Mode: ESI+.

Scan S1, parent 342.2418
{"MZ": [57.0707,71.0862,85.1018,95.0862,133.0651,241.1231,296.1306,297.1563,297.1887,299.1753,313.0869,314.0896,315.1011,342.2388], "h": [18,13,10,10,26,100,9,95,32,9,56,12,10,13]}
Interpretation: Small ions: 95.0862 C7H11+, 85.1018 C6H13+, 71.0862 C5H11+. Elutes at 12.1 min.

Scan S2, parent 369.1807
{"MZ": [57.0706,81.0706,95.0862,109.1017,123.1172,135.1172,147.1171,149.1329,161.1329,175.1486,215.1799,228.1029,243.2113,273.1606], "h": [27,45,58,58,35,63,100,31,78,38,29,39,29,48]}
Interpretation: Ranked ion formulas (unconfirmed): C21H25N2O4+ (score 0.82, explains 92%). Top candidate: [M+H]+ of C21H24N2O4. If C21H25N2O4+: fragment formulas: 273.1606 C16H21N2O2+, 228.1029 C14H14NO2+, 175.1486 C13H19+, 161.1329 C12H17+, 149.1329 C11H17+, 147.1171 C11H15+, 135.1172 C10H15+, 123.1172 C9H15+, 109.1017 C8H13+, 95.0862 C7H11+, 81.0706 C6H9+, 57.0706 C4H9+. Elutes at 12.1 min.

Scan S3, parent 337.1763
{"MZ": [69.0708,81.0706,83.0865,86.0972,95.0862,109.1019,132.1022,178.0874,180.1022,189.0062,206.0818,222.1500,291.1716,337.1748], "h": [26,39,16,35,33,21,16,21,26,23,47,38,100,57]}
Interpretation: Precursor loses CH2O2 to 291.1716. Ranked ion formulas (unconfirmed): C17H25N2O5+ (score 0.51, explains 68%). Top candidate: [M+H]+ of C17H24N2O5. If C17H25N2O5+: fragments: 291.1716 C16H23N2O3+, 222.1500 C13H20NO2+, 206.0818 C11H12NO3+, 180.1022 C10H14NO2+, 178.0874 C10H12NO2+, 132.1022 C6H14NO2+, 109.1019 C8H13+, 95.0862 C7H11+, 86.0972 C5H12N+, 83.0865 C6H11+, 81.0706 C6H9+, 69.0708 C5H9+. Elutes at 12.1 min.

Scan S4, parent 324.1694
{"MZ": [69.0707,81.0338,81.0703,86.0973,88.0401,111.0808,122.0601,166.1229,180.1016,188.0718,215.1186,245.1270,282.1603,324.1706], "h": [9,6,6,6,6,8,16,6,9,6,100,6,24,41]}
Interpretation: Precursor loses C2H2O to 282.1603. Small ions: 166.1229 C10H16NO+, 122.0601 C7H8NO+, 111.0808 C7H11O+, 88.0401 C3H6NO2+, 86.0973 C5H12N+, 81.0703 C6H9+, 81.0338 C5H5O+, 69.0707 C5H9+. Elutes at 12.1 min.

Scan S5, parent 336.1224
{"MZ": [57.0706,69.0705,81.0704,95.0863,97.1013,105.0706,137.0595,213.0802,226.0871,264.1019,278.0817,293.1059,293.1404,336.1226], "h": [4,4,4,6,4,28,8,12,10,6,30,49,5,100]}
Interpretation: Tentative composition C20H18NO4+. Confidence 0.65. Elutes at 12.1 min.
Peak formulas, by exact mass: 57.0706: C4H9+; 69.0705: C5H9+; 81.0704: C6H9+; 95.0863: C7H11+; 105.0706: C8H9+; 137.0595: C8H9O2+; 213.0802: C13H11NO2+•; 226.0871: C14H12NO2+; 278.0817: C17H12NO3+ (loss of C3H6O); 293.1059: C18H15NO3+•; 336.1226: C20H18NO4+ (precursor)

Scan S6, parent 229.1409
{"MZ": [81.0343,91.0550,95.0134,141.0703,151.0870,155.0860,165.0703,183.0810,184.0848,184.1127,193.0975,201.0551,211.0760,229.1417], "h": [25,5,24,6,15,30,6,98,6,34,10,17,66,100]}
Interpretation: No confident match or formula. Elutes at 12.1 min.

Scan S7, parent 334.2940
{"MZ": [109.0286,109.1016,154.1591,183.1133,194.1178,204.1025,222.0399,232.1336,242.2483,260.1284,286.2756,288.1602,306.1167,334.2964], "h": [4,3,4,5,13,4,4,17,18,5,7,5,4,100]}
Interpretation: Tentative composition C18H40NO4+. This scan alone may not settle the call. Elutes at 12.1 min.

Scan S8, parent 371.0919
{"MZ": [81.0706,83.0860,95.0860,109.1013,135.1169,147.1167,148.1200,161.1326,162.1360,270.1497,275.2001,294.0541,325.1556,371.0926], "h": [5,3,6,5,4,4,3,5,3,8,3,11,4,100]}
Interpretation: Small ions: 109.1013 C8H13+, 95.0860 C7H11+, 83.0860 C6H11+, 81.0706 C6H9+. Elutes at 12.1 min.

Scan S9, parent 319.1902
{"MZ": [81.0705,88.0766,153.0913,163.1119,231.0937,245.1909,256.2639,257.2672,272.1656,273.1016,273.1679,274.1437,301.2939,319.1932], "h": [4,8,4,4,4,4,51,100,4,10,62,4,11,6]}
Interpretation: Tentative composition C19H27O4+. This spectrum alone may not be enough to confirm it. Elutes at 12.1 min.

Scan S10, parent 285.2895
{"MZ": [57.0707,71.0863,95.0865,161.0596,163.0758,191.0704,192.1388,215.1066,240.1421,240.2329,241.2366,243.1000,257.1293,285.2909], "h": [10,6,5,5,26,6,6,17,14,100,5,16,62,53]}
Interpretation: C17H37N2O+; most likely C17H36N2O as [M+H]+. No structure assigned. Elutes at 12.1 min.

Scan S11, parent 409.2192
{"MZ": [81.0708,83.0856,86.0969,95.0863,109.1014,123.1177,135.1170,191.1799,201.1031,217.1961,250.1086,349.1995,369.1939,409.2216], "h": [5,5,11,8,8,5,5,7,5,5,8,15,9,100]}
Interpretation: Precursor loses C2H4O2 to 349.1995. Small ions: 135.1170 C10H15+, 123.1177 C9H15+, 109.1014 C8H13+, 95.0863 C7H11+, 86.0969 C5H12N+, 83.0856 C6H11+. Often a marker: 86.0969 (leucine or isoleucine immonium); isomers are possible. Elutes at 12.1 min.

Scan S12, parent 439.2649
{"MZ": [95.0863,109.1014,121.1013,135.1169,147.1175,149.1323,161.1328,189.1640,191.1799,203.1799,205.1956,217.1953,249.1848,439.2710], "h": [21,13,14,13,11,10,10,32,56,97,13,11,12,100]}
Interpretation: Small ions: 161.1328 C12H17+, 147.1175 C11H15+, 135.1169 C10H15+, 121.1013 C9H13+, 109.1014 C8H13+, 95.0863 C7H11+. Elutes at 12.1 min.

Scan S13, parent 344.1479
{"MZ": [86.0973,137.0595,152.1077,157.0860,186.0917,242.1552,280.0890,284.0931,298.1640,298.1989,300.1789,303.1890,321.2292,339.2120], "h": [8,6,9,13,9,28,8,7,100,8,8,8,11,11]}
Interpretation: Small ions: 152.1077 C9H14NO+, 86.0973 C5H12N+. Elutes at 12.1 min.

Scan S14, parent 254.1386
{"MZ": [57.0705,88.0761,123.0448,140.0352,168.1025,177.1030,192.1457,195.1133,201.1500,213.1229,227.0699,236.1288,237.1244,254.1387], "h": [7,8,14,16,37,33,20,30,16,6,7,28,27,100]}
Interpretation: Composition C13H20NO4+; not identified further. Elutes at 12.1 min.

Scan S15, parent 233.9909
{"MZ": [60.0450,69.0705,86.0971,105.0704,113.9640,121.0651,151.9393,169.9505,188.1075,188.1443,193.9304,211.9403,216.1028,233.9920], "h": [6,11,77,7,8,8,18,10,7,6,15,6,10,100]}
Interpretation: Unassigned. Elutes at 12.1 min.

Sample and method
Source given for the study: cereal vinegar sediment (food)
Mass spectrometer: Q Exactive HF-X
Study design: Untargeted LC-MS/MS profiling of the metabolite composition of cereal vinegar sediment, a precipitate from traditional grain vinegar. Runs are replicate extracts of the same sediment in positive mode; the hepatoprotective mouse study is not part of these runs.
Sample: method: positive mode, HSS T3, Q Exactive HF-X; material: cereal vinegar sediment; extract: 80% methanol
Data set: LC-MS raw data for cereal vinegar sediments
Accession: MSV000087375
